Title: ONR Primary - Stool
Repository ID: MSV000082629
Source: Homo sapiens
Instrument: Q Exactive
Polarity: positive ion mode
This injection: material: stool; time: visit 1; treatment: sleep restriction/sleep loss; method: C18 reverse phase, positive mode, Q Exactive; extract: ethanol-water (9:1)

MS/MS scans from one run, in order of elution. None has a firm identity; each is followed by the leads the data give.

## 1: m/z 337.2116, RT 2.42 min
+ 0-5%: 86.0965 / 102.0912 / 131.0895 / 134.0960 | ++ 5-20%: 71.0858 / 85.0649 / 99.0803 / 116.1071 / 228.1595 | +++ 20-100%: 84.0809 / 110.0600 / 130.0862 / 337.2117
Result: Ion C18H29N2O4+, likely [M+H]+ of C18H28N2O4; structure open. Likely class: Carboxylic acids and derivatives.
Peaks: 337.2117 = C18H29N2O4+ (precursor); 228.1595 = C12H22NO3+; 130.0862 = C6H12NO2+; 116.1071 = C6H14NO+; 110.0600 = C6H8NO+; 102.0912 = C5H12NO+; 99.0803 = C6H11O+; 86.0965 = C5H12N+; 85.0649 = C5H9O+; 84.0809 = C5H10N+; 71.0858 = C5H11+

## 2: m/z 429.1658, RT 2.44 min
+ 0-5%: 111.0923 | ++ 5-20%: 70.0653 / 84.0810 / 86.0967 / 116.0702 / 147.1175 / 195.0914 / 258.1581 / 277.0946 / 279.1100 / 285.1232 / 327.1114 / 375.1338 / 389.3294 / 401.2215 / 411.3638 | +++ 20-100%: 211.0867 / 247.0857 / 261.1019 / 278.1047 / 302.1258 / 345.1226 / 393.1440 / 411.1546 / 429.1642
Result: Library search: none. Ranked ion formulas (unconfirmed): C22H25N2O7+ (score 0.56, explains 94%). If right, neutral C22H24N2O7, [M+H]+. Assuming C22H25N2O7+: main product ions: 411.1546 C22H23N2O6+, 393.1440 C22H21N2O5+, 375.1338 C22H19N2O4+, 345.1226 C21H17N2O3+, 285.1232 C16H17N2O3+, 261.1019 C17H13N2O+, 247.0857 C16H11N2O+, 211.0867 C13H11N2O+, 195.0914 C13H11N2+, 147.1175 C11H15+, 116.0702 C5H10NO2+, 111.0923 C6H11N2+, 86.0967 C5H12N+, 84.0810 C5H10N+, 70.0653 C4H8N+. Neutral losses: H2O to 411.1546.

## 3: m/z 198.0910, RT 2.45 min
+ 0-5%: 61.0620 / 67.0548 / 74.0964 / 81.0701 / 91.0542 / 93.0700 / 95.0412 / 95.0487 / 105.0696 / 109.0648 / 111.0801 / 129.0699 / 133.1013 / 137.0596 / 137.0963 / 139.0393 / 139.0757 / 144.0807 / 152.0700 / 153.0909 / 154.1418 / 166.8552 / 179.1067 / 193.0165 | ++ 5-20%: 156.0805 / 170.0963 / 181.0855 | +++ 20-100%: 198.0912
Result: Ion C13H12NO+, likely [M+H]+ of C13H11NO; structure open.

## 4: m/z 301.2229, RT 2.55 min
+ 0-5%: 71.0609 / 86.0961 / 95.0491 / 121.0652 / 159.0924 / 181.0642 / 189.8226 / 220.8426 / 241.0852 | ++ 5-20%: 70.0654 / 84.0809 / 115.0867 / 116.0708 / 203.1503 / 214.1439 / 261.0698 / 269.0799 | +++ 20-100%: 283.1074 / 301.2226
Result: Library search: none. No confident formula. By mass alone: 116.0708 C5H10NO2+, 115.0867 C5H11N2O+, 95.0491 C6H7O+, 86.0961 C5H12N+, 84.0809 C5H10N+, 71.0609 C3H7N2+, 70.0654 C4H8N+.

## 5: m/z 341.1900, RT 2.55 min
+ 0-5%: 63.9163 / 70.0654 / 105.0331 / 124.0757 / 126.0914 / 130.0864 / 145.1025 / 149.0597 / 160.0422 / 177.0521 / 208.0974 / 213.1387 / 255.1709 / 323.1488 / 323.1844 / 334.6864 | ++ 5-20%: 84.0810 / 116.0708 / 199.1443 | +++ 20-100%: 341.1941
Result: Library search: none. No confident formula. By mass alone: 130.0864 C6H12NO2+, 126.0914 C7H12NO+, 124.0757 C7H10NO+, 116.0708 C5H10NO2+, 84.0810 C5H10N+, 70.0654 C4H8N+.

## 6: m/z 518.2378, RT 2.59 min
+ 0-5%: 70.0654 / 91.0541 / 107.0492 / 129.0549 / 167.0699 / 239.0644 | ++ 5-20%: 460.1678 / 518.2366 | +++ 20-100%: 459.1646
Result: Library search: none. Ranked ion formulas (unconfirmed): C27H36NO9+ (score 0.73, explains 70%). If right, neutral C27H32O9, [M+NH4]+. Assuming C27H36NO9+: assigned ions: 459.1646 C24H27O9+, 129.0549 C6H9O3+. Neutral losses: C3H9N to 459.1646.

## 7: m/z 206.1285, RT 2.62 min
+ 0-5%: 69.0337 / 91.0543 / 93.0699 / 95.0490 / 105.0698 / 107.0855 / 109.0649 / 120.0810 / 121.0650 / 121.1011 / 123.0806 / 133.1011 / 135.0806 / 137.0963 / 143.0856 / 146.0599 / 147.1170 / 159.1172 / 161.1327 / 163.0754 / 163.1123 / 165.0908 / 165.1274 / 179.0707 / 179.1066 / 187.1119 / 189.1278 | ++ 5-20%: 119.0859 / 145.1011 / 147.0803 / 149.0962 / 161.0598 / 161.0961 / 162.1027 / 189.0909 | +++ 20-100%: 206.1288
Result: Ion formula probably C11H16N3O+.
Peaks: 206.1288 = C11H16N3O+ (precursor); 162.1027 = C9H12N3+ (C2H4O lost); 149.0962 = C10H13O+ (CH3N3 lost); 147.0803 = C10H11O+ (CH5N3 lost); 146.0599 = C9H8NO+ (C2H8N2 lost); 137.0963 = C9H13O+ (C2H3N3 lost); 135.0806 = C9H11O+ (C2H5N3 lost); 133.1011 = C10H13+ (CH3N3O lost); 123.0806 = C8H11O+ (C3H5N3 lost); 121.1011 = C9H13+ (C2H3N3O lost); 121.0650 = C8H9O+ (C3H7N3 lost); 120.0810 = C8H10N+ (C3H6N2O lost); 119.0859 = C9H11+ (C2H5N3O lost); 109.0649 = C7H9O+ (C4H7N3 lost); 107.0855 = C8H11+ (C3H5N3O lost); 105.0698 = C8H9+; 95.0490 = C6H7O+; 93.0699 = C7H9+; 91.0543 = C7H7+; 69.0337 = C4H5O+

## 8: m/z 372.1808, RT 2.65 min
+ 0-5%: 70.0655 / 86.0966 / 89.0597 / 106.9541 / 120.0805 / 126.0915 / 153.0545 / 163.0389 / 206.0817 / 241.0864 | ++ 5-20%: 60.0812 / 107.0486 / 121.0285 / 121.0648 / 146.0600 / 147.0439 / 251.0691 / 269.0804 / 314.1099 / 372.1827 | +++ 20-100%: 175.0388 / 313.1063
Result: Ion formula probably C21H26NO5+.
Peaks: 372.1827 = C21H26NO5+ (precursor); 313.1063 = C18H17O5+ (C3H9N lost); 269.0804 = C16H13O4+; 175.0388 = C10H7O3+; 147.0439 = C9H7O2+; 146.0600 = C9H8NO+; 121.0648 = C8H9O+; 121.0285 = C7H5O2+; 107.0486 = C7H7O+; 60.0812 = C3H10N+
